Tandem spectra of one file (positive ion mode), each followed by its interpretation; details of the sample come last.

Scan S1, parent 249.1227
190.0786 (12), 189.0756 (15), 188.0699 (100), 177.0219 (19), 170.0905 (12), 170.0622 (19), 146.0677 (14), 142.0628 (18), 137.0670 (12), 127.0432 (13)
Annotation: Likely formula C13H16N2O3 ([M+H]+, ion C13H17N2O3+). Estimated probability 0.80. Eluted at 3.4 min.
Peak formulas, by exact mass: 188.0699 C11H10NO2+ (C2H7NO lost)

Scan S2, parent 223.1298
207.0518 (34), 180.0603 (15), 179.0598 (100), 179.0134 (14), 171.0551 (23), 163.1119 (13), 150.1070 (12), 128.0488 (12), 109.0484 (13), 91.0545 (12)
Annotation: No confident formula. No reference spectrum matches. Eluted at 4.3 min.

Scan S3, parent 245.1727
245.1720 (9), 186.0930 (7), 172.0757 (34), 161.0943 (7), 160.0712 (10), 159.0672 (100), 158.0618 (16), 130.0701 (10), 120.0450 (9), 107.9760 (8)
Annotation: Ion formula probably C16H22NO+. What was isolated is the M+1 isotope of that ion. Estimated probability 0.57. Eluted at 5.1 min.

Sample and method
Source given for the study: Pseudomonas aeruginosa group
MS platform: maXis
Study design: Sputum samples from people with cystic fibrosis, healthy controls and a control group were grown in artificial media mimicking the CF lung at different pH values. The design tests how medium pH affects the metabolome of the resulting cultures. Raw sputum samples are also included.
Setting: pH 7
Health: cystic fibrosis
Material: sputum culture in artificial CF medium
Project: WinCF pH Experiments
